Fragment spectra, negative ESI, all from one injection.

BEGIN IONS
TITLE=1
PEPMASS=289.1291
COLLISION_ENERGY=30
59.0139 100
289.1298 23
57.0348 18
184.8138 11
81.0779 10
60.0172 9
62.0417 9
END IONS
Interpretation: Ion formula probably C13H21O7-. A better scan would help confirm this. tR 4.6 min.
Peak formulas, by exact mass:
  57.0348 = C3H5O-
  59.0139 = C2H3O2-
  289.1298 = C13H21O7- (precursor)

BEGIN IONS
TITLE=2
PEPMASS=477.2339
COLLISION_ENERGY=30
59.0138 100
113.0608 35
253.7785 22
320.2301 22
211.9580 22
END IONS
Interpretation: Ion formula probably C22H37O11-. A better scan would help confirm this. The spectrum may be mixed. tR 4.7 min.
Peak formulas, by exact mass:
  59.0138 = C2H3O2-
  113.0608 = C6H9O2-

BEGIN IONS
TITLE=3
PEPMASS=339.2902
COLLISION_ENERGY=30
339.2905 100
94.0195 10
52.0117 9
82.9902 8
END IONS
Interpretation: Ion formula probably C21H39O3-. The spectrum may be mixed. tR 4.6 min.

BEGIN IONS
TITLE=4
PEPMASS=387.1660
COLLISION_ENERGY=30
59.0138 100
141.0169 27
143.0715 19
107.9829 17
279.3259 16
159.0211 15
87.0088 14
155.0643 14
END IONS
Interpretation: Ion formula probably C18H27O9-. A better scan would help confirm this. The spectrum may be mixed. tR 4.7 min.
Peak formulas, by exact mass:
  59.0138 = C2H3O2-
  87.0088 = C3H3O3-
  143.0715 = C7H11O3-

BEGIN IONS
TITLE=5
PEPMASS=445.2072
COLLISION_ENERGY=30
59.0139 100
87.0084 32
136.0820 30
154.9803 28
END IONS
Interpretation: Ion formula probably C21H33O10-. The spectrum may be mixed. tR 4.7 min.
Peak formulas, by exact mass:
  59.0139 = C2H3O2-
  87.0084 = C3H3O3-

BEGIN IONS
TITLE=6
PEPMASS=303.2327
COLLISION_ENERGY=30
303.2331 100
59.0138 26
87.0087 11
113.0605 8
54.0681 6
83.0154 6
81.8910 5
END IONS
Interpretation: Ion formula probably C20H31O2-. tR 4.7 min.
Peak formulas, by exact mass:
  59.0138 = C2H3O2-
  113.0605 = C6H9O2-
  303.2331 = C20H31O2- (precursor)

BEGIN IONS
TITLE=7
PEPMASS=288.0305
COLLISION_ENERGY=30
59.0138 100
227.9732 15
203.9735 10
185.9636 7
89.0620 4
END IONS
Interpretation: Tentative formulas, best first: C11H12Cl2N3O2-, score 0.50. The spectrum may be mixed. tR 4.7 min.

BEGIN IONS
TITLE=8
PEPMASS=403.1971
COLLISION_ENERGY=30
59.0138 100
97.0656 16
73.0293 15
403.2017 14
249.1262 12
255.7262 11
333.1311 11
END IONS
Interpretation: The ion is C19H31O9-. A better scan would help confirm this. The spectrum may be mixed. tR 4.7 min.
Peak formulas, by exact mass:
  59.0138 = C2H3O2-
  73.0293 = C3H5O2-
  97.0656 = C6H9O-
  403.2017 = C19H31O9- (precursor)

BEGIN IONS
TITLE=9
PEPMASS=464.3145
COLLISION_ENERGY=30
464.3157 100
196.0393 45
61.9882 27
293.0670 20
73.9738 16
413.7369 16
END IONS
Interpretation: Ion formula probably C23H47NO6P-. A better scan would help confirm this. tR 4.7 min.

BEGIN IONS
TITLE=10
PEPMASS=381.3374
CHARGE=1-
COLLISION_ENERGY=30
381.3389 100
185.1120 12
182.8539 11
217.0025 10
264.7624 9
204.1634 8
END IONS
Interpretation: Ion formula probably C24H45O3-. A better scan would help confirm this. tR 4.7 min.

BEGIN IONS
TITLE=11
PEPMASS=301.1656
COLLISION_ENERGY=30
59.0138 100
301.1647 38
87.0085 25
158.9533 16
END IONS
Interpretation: Ion formula probably C15H25O6-. The spectrum may be mixed. tR 4.7 min.
Peak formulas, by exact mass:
  59.0138 = C2H3O2-
  87.0085 = C3H3O3-
  301.1647 = C15H25O6- (precursor)

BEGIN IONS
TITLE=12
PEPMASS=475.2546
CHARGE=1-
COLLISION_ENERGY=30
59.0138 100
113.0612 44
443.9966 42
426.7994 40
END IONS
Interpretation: Ion formula probably C23H39O10-. A better scan would help confirm this. The spectrum may be mixed. tR 4.6 min.
Peak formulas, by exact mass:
  59.0138 = C2H3O2-
  113.0612 = C6H9O2-

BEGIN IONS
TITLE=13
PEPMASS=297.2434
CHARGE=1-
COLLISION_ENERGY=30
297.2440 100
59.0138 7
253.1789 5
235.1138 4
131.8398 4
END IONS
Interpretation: Ion formula probably C18H33O3-. The spectrum may be mixed. tR 4.6 min.

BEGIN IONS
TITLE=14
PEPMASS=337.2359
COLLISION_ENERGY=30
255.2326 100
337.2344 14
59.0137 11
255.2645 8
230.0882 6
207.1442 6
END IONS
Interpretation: Ion formula probably C20H33O4-. tR 4.7 min.
Peak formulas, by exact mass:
  59.0137 = C2H3O2-
  255.2326 = C16H31O2- (loss of C4H2O2)
  337.2344 = C20H33O4- (precursor)

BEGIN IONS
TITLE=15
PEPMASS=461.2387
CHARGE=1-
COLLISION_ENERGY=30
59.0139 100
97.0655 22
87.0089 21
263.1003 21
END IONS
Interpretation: The ion is C22H37O10-. A better scan would help confirm this. tR 4.6 min.
Peak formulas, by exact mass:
  59.0139 = C2H3O2-
  87.0089 = C3H3O3-
  97.0655 = C6H9O-

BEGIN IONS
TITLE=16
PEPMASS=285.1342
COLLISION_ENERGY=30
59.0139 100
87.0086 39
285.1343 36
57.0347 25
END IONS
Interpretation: C14H21O6-; most likely C14H22O6 as [M-H]-. No structure assigned. The spectrum may be mixed. tR 4.7 min.
Peak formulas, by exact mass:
  57.0347 = C3H5O-
  59.0139 = C2H3O2-
  87.0086 = C3H3O3-
  285.1343 = C14H21O6- (precursor)

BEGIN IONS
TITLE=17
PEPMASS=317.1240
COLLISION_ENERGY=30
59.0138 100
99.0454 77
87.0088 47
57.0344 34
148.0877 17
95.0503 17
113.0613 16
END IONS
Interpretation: Ion formula probably C14H21O8-. The spectrum may be mixed. tR 4.6 min.
Peak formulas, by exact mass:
  57.0344 = C3H5O-
  59.0138 = C2H3O2-
  87.0088 = C3H3O3-
  95.0503 = C6H7O-
  99.0454 = C5H7O2-
  113.0613 = C6H9O2-

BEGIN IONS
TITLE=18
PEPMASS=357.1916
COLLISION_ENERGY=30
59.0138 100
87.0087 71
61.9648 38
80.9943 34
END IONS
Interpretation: Ion formula probably C18H29O7-. The spectrum may be mixed. tR 4.7 min.
Peak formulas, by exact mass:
  59.0138 = C2H3O2-
  87.0087 = C3H3O3-

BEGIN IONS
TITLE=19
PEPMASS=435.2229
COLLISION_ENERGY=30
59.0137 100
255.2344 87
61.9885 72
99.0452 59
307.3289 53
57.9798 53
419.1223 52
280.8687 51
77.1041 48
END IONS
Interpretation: Ion formula probably C20H35O10-. Another ion of the same compound would help confirm this. The spectrum may be mixed. tR 4.6 min.

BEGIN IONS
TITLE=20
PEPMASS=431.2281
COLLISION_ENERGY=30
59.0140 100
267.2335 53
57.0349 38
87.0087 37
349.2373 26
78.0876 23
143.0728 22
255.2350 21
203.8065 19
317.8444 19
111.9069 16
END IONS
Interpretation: Ion formula probably C21H35O9-. The spectrum may be mixed. tR 4.7 min.
Peak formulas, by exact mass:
  57.0349 = C3H5O-
  59.0140 = C2H3O2-
  87.0087 = C3H3O3-
  267.2335 = C17H31O2-

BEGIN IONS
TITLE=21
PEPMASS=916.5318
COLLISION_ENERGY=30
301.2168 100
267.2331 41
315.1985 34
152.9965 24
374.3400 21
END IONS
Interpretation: Ion formula probably C48H80NNaO12P-. Another ion of the same compound would help confirm this. tR 4.6 min.
Peak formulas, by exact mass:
  267.2331 = C17H31O2-
  301.2168 = C20H29O2-
  315.1985 = C23H25N-•
  374.3400 = C23H45NNaO-

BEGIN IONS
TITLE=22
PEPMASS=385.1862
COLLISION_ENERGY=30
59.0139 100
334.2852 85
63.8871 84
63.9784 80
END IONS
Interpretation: Ion formula probably C19H29O8-. A better scan would help confirm this. Some main peaks are unassigned, so the spectrum may be mixed. The spectrum may be mixed. tR 4.7 min.

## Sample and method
Acquired on: Thermo Orbitrap ID-X Tribrid
Study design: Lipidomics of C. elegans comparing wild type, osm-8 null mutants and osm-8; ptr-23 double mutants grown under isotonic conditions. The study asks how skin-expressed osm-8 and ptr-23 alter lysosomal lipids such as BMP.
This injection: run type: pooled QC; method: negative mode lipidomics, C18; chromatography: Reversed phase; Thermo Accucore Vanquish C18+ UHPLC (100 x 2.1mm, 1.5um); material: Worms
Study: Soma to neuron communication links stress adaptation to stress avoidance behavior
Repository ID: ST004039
